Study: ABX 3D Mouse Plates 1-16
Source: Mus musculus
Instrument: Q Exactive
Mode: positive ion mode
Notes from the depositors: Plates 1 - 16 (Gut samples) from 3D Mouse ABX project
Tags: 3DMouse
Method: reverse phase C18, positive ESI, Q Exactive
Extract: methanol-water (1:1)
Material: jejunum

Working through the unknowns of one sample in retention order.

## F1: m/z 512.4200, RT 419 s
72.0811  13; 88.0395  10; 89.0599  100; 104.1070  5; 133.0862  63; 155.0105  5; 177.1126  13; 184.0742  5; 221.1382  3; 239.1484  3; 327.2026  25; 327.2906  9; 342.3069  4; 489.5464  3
Fragments with one fitting formula: 133.0862 C6H13O3+, 89.0599 C4H9O2+, 88.0395 C3H6NO2+, 72.0811 C4H10N+. Commonly read as 133.0862 (polyethylene glycol unit), 89.0599 (polyethylene glycol unit), though other structures fit. No formula scored well. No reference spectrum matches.

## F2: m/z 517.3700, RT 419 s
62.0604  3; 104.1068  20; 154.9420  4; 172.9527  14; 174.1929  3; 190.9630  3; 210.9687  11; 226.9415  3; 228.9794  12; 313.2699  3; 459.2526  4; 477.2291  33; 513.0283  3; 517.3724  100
Tentative composition C26H54NaO8+. Another ion of the same compound would help confirm this.

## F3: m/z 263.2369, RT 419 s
67.0546  54 "C5H7+"; 69.0702  21 "C5H9+"; 81.0702  82 "C6H9+"; 93.0700  28 "C7H9+"; 95.0857  77 "C7H11+"; 105.0699  11 "C8H9+"; 109.1014  34 "C8H13+"; 121.1015  21 "C9H13+"; 123.1173  27 "C9H15+"; 133.1013  20 "C10H13+"; 135.1172  12 "C10H15+"; 147.1174  13 "C11H15+"; 245.2267  33 "C18H29+ (loss of H2O)"; 263.2378  100 "C18H31O+ (precursor)"
Ion formula C18H31O+; adduct and structure open.

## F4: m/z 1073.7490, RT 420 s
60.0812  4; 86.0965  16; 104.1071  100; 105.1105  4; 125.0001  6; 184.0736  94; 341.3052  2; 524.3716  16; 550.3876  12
Fragments with one fitting formula: 104.1071 C5H14NO+, 86.0965 C5H12N+. Commonly read as 104.1071 (choline), though other structures fit. No formula scored well. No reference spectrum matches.

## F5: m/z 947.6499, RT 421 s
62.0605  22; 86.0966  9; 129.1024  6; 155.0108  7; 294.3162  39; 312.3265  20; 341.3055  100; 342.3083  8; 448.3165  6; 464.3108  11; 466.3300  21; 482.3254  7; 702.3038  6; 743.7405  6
Fragments with one fitting formula: 129.1024 C6H13N2O+, 86.0966 C5H12N+, 62.0605 C2H8NO+. No formula scored well. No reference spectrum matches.

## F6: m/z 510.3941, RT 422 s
57.0704  2; 60.0812  5 "C3H10N+"; 71.0859  2; 72.0811  6 "C4H10N+"; 86.0966  12 "C5H12N+"; 88.0394  22 "C3H6NO2+"; 89.0425  3; 104.1071  100 "C5H14NO+"; 105.1103  2; 124.9999  7 "C2H6O4P+"; 155.0103  5 "C3H8O5P+"; 184.0736  16 "C5H15NO4P+"; 341.3043  3; 510.3923  8 "C26H57NO6P+ (precursor)"
Ion C26H57NO6P+, likely [M+H]+ of C26H56NO6P; structure open.

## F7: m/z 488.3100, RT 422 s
55.9734  4; 146.9817  32 "C2H5NaO4P+"; 176.9928  43 "C3H7NaO5P+"; 186.9681  12; 195.0020  7; 199.1838  7; 286.3437  6; 328.3296  7; 341.3073  5; 361.8444  5; 427.2601  9 "C21H41NaO5P+ (loss of C2H7NO)"; 445.2708  100 "C21H43NaO6P+ (loss of C2H5N)"
Tentatively the lipid LPE O-18:1 (C23H48NO6P, [M+Na]+).

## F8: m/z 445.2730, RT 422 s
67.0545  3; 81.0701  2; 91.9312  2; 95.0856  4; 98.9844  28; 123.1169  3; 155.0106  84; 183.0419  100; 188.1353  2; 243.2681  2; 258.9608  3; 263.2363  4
Ranked ion formulas (unconfirmed): C23H42O6P+ (score 0.15, explains 86%). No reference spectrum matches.

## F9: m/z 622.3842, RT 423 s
86.0968  29 "C5H12N+"; 103.9751  6; 104.1071  100 "C5H14NO+"; 146.9819  11 "C2H5NaO4P+"; 286.7627  7; 415.4814  8; 563.3096  26 "C29H49NaO7P+ (loss of C3H9N)"; 616.3502  7
Tentatively the lipid LPC 24:4 (C32H58NO7P, [M+Na]+).

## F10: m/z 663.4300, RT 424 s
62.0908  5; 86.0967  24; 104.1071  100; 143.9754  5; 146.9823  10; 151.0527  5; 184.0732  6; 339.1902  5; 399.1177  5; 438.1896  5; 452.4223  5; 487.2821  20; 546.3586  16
Fragments with one fitting formula: 104.1071 C5H14NO+, 86.0967 C5H12N+. Commonly read as 104.1071 (choline), though other structures fit. No formula scored well. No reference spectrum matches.

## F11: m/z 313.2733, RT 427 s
57.0340  15 "C3H5O+"; 57.0704  52 "C4H9+"; 67.0546  8 "C5H7+"; 69.0703  9 "C5H9+"; 71.0859  41 "C5H11+"; 81.0701  16 "C6H9+"; 83.0856  12 "C6H11+"; 85.1014  26 "C6H13+"; 95.0857  25 "C7H11+"; 97.1012  7 "C7H13+"; 109.1013  10 "C8H13+"; 181.9302  7; 227.9357  20; 313.2735  100 "C19H37O3+ (precursor)"
Probably MG 16:0, C19H38O4, as [M+H-H2O]+.

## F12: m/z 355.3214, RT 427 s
55.0548  4 "C4H7+"; 57.0339  10 "C3H5O+"; 57.0703  47 "C4H9+"; 67.0547  4 "C5H7+"; 69.0703  11 "C5H9+"; 71.0859  36 "C5H11+"; 81.0702  11 "C6H9+"; 83.0858  11 "C6H11+"; 85.1014  21 "C6H13+"; 95.0856  21 "C7H11+"; 97.1016  6 "C7H13+"; 308.2950  5; 347.1754  3; 355.3222  100 "C22H43O3+ (precursor)"
Ion C22H43O3+, likely [M+H-H2O]+ of C22H44O4; structure open. Likely class: Glycerolipids.

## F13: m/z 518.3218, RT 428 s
86.0965  16 "C5H12N+"; 104.1069  76 "C5H14NO+"; 109.1018  6 "C8H13+"; 120.9662  27; 146.9824  7 "C2H5NaO4P+"; 172.9523  15; 176.9927  7 "C3H7NaO5P+"; 195.0034  17 "C3H9NaO6P+"; 355.3200  38 "C22H43O3+"; 457.2700  24 "C22H43NaO6P+ (loss of C2H7NO)"; 459.2485  27 "C21H41NaO7P+ (loss of C3H9N)"; 475.2798  100 "C22H45NaO7P+ (loss of C2H5N)"; 477.2314  31; 518.3205  23 "C24H50NNaO7P+ (precursor)"
Tentatively the lipid LPE 19:0 (C24H50NO7P, [M+Na]+).

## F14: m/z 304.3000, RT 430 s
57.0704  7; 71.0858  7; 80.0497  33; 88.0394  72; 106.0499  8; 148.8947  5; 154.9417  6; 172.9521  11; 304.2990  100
Ion formula C21H38N+; adduct and structure open.

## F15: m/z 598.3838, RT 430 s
72.0812  2; 86.0963  22 "C5H12N+"; 102.0794  2; 104.1071  100 "C5H14NO+"; 144.1152  2; 146.9824  17 "C2H5NaO4P+"; 283.1784  3; 297.7903  2; 447.6737  3; 539.3110  22 "C27H49NaO7P+ (loss of C3H9N)"
Probably PC O-22:2, C30H58NO7P, as [M+Na]+.
